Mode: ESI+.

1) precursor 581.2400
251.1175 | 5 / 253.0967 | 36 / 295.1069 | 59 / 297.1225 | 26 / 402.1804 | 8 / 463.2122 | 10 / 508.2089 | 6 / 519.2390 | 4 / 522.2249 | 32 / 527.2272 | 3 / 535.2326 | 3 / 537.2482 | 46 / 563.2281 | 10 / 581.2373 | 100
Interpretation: Likely formula C33H32N4O6 ([M+H]+, ion C33H33N4O6+). Class: Tetrapyrroles and derivatives. It comes off at 2.4 min.
Peak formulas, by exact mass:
  251.1175 = C16H15N2O+
  253.0967 = C15H13N2O2+
  295.1069 = C17H15N2O3+
  297.1225 = C17H17N2O3+
  402.1804 = C24H24N3O3+ (C9H9NO3 lost)
  519.2390 = C32H31N4O3+ (CH2O3 lost)
  527.2272 = C30H31N4O5+ (C3H2O lost)
  535.2326 = C32H31N4O4+ (CH2O2 lost)
  537.2482 = C32H33N4O4+ (CO2 lost)
  563.2281 = C33H31N4O5+ (H2O lost)
  581.2373 = C33H33N4O6+ precursor

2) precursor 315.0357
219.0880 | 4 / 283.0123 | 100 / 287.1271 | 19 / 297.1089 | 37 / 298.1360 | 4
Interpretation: Likely inorganic or metal-containing ion. This scan alone may not settle the call. It comes off at 2.5 min.

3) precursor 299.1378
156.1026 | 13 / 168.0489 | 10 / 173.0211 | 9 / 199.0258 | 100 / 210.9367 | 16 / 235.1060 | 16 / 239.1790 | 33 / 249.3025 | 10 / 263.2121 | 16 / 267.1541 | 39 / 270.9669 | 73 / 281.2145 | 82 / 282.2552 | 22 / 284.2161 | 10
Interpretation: Ion formula probably C17H19N2O3+. This scan alone may not settle the call. Some main peaks are unassigned, so the spectrum may be mixed. It comes off at 2.5 min.

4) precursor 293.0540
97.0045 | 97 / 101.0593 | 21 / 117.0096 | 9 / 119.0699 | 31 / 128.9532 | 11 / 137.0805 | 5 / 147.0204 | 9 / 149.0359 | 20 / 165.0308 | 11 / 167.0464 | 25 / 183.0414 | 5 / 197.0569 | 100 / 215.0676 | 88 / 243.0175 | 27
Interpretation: Likely inorganic or metal-containing ion. This scan alone may not settle the call. It comes off at 2.6 min.

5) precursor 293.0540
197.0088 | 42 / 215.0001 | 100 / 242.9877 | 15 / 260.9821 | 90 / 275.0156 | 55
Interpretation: Likely inorganic or metal-containing ion. This scan alone may not settle the call. It comes off at 2.6 min.

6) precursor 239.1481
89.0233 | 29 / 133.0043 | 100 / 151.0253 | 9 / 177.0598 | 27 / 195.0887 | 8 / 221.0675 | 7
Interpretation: The ion is C10H23O6+. This scan alone may not settle the call. Some main peaks are unassigned, so the spectrum may be mixed. It comes off at 2.6 min.

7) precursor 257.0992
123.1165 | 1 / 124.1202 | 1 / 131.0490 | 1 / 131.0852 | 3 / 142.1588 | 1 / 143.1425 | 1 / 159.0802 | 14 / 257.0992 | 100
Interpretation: Ion formula probably C16H17OS+. It comes off at 2.9 min.
Peak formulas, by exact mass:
  131.0490 = C9H7O+ (C7H10S lost)
  131.0852 = C10H11+ (C6H6OS lost)
  159.0802 = C11H11O+ (C5H6S lost)
  257.0992 = C16H17OS+ precursor

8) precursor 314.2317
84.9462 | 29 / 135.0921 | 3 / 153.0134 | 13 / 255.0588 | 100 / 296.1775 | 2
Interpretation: Ion formula probably C17H32NO4+. This scan alone may not settle the call. Some main peaks are unassigned, so the spectrum may be mixed. It comes off at 3.1 min.

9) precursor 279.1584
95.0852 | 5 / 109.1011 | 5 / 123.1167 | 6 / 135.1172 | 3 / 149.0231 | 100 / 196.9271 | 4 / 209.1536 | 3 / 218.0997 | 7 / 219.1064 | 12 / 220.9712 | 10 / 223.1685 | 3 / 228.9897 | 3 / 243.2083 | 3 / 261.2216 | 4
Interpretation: Likely formula C16H22O4 ([M+H]+, ion C16H23O4+). Class: Benzene and substituted derivatives. It comes off at 3.1 min.
Possible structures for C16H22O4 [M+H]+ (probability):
  0.30 Dibutyl phthalate, CCCCOC(=O)c1ccccc1C(=O)OCCCC
  0.11 Diisobutyl phthalate, CC(C)COC(=O)c1ccccc1C(=O)OCC(C)C
  0.08 MEHP, CCCCC(CC)COC(=O)c1ccccc1C(=O)O
  0.05 Octyl hydrogen phthalate, CCCCCCCCOC(=O)c1ccccc1C(=O)O
  0.46 other
Peak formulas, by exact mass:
  95.0852 = C7H11+ (C9H12O4 lost)
  109.1011 = C8H13+ (C8H10O4 lost)
  123.1167 = C9H15+ (C7H8O4 lost)
  149.0231 = C8H5O3+ (C8H18O lost)

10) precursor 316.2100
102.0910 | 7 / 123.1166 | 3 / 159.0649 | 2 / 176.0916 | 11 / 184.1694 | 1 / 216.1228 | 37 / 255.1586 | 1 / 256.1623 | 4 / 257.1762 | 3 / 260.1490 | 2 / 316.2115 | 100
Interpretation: Likely formula C16H29NO5 ([M+H]+, ion C16H30NO5+). It comes off at 3.1 min.
Possible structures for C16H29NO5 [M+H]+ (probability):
  0.37 COC(=O)CCC(=O)OCCN1C(C)(C)CC(O)CC1(C)C
  0.17 C=C(CC(=O)OC)OOCCN1C(C)(C)CC(O)CC1(C)C
  0.46 other
Peak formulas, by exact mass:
  102.0910 = C5H12NO+
  123.1166 = C9H15+ (C7H15NO5 lost)
  159.0649 = C7H11O4+ (C9H19NO lost)
  176.0916 = C7H14NO4+ (C9H16O lost)
  216.1228 = C10H18NO4+ (C6H12O lost)
  260.1490 = C12H22NO5+ (C4H8 lost)
  316.2115 = C16H30NO5+ precursor

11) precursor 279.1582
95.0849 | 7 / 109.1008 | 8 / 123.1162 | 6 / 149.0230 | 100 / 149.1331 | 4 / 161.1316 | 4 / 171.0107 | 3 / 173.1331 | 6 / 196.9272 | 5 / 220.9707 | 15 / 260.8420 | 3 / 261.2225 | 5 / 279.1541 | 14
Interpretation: Likely formula C16H22O4 ([M+H]+, ion C16H23O4+). Class: Benzene and substituted derivatives. It comes off at 3.2 min.
Possible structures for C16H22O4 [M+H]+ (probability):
  0.30 Dibutyl phthalate, CCCCOC(=O)c1ccccc1C(=O)OCCCC
  0.11 Diisobutyl phthalate, CC(C)COC(=O)c1ccccc1C(=O)OCC(C)C
  0.08 MEHP, CCCCC(CC)COC(=O)c1ccccc1C(=O)O
  0.05 Octyl hydrogen phthalate, CCCCCCCCOC(=O)c1ccccc1C(=O)O
  0.46 other
Peak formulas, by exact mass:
  95.0849 = C7H11+ (C9H12O4 lost)
  109.1008 = C8H13+ (C8H10O4 lost)
  123.1162 = C9H15+ (C7H8O4 lost)
  149.0230 = C8H5O3+ (C8H18O lost)

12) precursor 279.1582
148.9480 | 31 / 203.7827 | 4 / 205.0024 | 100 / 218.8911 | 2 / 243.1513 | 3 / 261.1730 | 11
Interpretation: The ion is C16H23O4+. This scan alone may not settle the call. Some main peaks are unassigned, so the spectrum may be mixed. It comes off at 3.2 min.

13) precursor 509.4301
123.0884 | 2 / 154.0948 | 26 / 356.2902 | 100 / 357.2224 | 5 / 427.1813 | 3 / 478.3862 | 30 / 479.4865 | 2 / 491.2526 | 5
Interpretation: Ion formula probably C30H57N2O4+. This scan alone may not settle the call. It comes off at 3.4 min.
Possible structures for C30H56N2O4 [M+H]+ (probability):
  0.22 Bis(1,2,2,6,6-pentamethyl-4-piperidyl) sebacate, CN1C(C)(C)CC(OC(=O)CCCCCCCCC(=O)OC2CC(C)(C)N(C)C(C)(C)C2)CC1(C)C
  0.78 other
Peak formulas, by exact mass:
  478.3862 = C29H52NO4+ (CH5N lost)

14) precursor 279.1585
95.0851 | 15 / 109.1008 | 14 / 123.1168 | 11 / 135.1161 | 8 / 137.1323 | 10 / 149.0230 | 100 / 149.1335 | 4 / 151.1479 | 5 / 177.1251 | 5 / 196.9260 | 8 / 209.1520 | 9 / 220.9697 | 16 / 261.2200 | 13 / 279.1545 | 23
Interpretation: Likely formula C16H22O4 ([M+H]+, ion C16H23O4+). Class: Benzene and substituted derivatives. This scan alone may not settle the call. It comes off at 3.4 min.
Possible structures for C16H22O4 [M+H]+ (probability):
  0.30 Dibutyl phthalate, CCCCOC(=O)c1ccccc1C(=O)OCCCC
  0.04 Diisobutyl phthalate, CC(C)COC(=O)c1ccccc1C(=O)OCC(C)C
  0.04 Octyl hydrogen phthalate, CCCCCCCCOC(=O)c1ccccc1C(=O)O
  0.62 other
Peak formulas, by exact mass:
  95.0851 = C7H11+ (C9H12O4 lost)
  109.1008 = C8H13+ (C8H10O4 lost)
  123.1168 = C9H15+ (C7H8O4 lost)
  135.1161 = C10H15+ (C6H8O4 lost)
  137.1323 = C10H17+ (C6H6O4 lost)
  149.0230 = C8H5O3+ (C8H18O lost)
  151.1479 = C11H19+ (C5H4O4 lost)

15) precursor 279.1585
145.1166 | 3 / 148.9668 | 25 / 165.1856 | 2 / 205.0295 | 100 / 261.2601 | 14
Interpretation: The ion is C16H23O4+. This scan alone may not settle the call. Some main peaks are unassigned, so the spectrum may be mixed. It comes off at 3.4 min.

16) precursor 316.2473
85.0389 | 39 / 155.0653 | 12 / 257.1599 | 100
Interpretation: The ion is C17H34NO4+. This scan alone may not settle the call. It comes off at 3.5 min.

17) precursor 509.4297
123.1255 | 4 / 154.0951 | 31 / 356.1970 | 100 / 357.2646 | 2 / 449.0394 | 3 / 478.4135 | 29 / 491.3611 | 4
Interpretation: Ion formula probably C30H57N2O4+. This scan alone may not settle the call. It comes off at 3.6 min.

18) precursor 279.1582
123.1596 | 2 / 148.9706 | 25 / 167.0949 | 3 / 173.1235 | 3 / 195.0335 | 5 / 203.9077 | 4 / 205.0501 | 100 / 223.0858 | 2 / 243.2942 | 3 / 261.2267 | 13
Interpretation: The ion is C16H23O4+. This scan alone may not settle the call. Some main peaks are unassigned, so the spectrum may be mixed. It comes off at 3.6 min.

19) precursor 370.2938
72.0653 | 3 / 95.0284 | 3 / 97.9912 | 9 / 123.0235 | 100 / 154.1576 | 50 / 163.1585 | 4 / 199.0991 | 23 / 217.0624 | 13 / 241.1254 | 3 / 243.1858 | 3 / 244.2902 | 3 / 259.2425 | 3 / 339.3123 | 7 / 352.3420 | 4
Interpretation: Ion formula probably C21H40NO4+. This scan alone may not settle the call. It comes off at 3.7 min.

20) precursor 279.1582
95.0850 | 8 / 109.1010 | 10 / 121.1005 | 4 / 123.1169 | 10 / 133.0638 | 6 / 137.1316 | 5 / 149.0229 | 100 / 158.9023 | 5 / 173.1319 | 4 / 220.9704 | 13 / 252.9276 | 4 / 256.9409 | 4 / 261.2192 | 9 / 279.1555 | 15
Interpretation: Likely formula C16H22O4 ([M+H]+, ion C16H23O4+). Class: Benzene and substituted derivatives. It comes off at 3.8 min.
Possible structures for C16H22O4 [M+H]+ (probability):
  0.30 Dibutyl phthalate, CCCCOC(=O)c1ccccc1C(=O)OCCCC
  0.07 Diisobutyl phthalate, CC(C)COC(=O)c1ccccc1C(=O)OCC(C)C
  0.05 MEHP, CCCCC(CC)COC(=O)c1ccccc1C(=O)O
  0.58 other
Peak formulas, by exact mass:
  95.0850 = C7H11+ (C9H12O4 lost)
  109.1010 = C8H13+ (C8H10O4 lost)
  123.1169 = C9H15+ (C7H8O4 lost)
  133.0638 = C9H9O+ (C7H14O3 lost)
  137.1316 = C10H17+ (C6H6O4 lost)
  149.0229 = C8H5O3+ (C8H18O lost)
  279.1555 = C16H23O4+ precursor

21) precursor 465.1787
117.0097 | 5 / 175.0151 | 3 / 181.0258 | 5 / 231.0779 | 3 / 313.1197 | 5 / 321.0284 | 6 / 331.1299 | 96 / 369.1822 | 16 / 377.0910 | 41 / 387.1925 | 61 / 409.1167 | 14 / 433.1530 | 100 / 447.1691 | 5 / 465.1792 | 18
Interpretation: Precursor loses CH4O to 433.1530, C4H8 to 409.1167. Tentative formulas, best first: C20H35O8P2+ 0.39. It comes off at 4.0 min.

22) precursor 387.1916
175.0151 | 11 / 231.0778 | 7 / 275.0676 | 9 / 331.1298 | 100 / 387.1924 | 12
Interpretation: Precursor loses C4H8 to 331.1298. Tentative formulas, best first: C19H32O6P+ 0.39. It comes off at 4.1 min.

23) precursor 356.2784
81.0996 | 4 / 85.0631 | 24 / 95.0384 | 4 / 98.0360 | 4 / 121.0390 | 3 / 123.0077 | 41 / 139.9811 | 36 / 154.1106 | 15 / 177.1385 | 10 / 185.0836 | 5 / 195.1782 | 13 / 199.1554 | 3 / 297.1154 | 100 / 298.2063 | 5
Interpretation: Ion formula probably C20H38NO4+. This scan alone may not settle the call. Some main peaks are unassigned, so the spectrum may be mixed. It comes off at 4.1 min.

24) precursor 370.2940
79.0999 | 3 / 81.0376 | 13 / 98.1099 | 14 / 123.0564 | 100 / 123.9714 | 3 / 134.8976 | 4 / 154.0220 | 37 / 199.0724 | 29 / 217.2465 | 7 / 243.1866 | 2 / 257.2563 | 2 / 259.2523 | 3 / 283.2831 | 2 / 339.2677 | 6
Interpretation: Ion formula probably C21H40NO4+. This scan alone may not settle the call. Some main peaks are unassigned, so the spectrum may be mixed. It comes off at 4.2 min.

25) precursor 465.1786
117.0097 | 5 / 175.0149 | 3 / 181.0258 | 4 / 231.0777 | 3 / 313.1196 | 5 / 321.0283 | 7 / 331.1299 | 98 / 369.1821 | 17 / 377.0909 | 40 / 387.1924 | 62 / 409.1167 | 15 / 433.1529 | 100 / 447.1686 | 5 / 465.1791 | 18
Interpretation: Precursor loses CH4O to 433.1529, C4H8 to 409.1167. Tentative formulas, best first: C20H35O8P2+ 0.37. It comes off at 4.2 min.

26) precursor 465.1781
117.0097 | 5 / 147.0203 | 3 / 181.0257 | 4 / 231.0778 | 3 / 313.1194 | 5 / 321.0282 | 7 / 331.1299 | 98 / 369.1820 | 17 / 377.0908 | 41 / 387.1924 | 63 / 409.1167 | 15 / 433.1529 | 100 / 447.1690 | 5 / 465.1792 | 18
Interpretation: Precursor loses CH4O to 433.1529, C4H8 to 409.1167. Tentative formulas, best first: C20H35O8P2+ 0.58. The first would be C20H34O8P2 as [M+H]+. Under C20H35O8P2+: fragment formulas: 447.1690 C20H33O7P2+, 433.1529 C19H31O7P2+, 409.1167 C16H27O8P2+, 377.0908 C15H23O7P2+, 369.1820 C19H30O5P+, 321.0282 C11H15O7P2+, 313.1194 C15H22O5P+, 181.0257 C5H10O5P+. It comes off at 4.3 min.

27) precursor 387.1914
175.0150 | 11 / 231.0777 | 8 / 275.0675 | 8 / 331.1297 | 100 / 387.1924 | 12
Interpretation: Precursor loses C4H8 to 331.1297. Tentative formulas, best first: C19H32O6P+ 0.50. The first would be C19H31O6P as [M+H]+. Under C19H32O6P+: fragment formulas: 331.1297 C15H24O6P+, 275.0675 C11H16O6P+, 231.0777 C10H16O4P+, 175.0150 C6H8O4P+. It comes off at 4.3 min.

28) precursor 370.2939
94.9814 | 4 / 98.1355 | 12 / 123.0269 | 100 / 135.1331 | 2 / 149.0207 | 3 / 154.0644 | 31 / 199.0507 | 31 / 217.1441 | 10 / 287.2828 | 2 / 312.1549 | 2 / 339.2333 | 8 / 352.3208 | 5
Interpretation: Ion formula probably C21H40NO4+. This scan alone may not settle the call. Some main peaks are unassigned, so the spectrum may be mixed. It comes off at 4.4 min.

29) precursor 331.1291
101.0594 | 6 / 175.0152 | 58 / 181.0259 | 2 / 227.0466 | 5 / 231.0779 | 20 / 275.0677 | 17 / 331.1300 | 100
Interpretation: Ion formula probably C15H24O6P+. It comes off at 4.4 min.
Possible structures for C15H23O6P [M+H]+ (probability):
  0.15 CCCCOP(=O)(OCC1(CO)COC1)Oc1ccccc1 (in silico)
  0.85 other
Peak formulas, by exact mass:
  101.0594 = C5H9O2+
  175.0152 = C6H8O4P+ (C9H16O2 lost)
  227.0466 = C10H12O4P+ (C5H12O2 lost)
  231.0779 = C10H16O4P+ (C5H8O2 lost)
  275.0677 = C11H16O6P+ (C4H8 lost)
  331.1300 = C15H24O6P+ precursor

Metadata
Sample origin: Homo sapiens
Instrument: LTQ Velos ETD
Material: blood plasma
Clinical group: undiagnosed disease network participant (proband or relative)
Method: LC-MS/MS lipidomics, positive mode
Title: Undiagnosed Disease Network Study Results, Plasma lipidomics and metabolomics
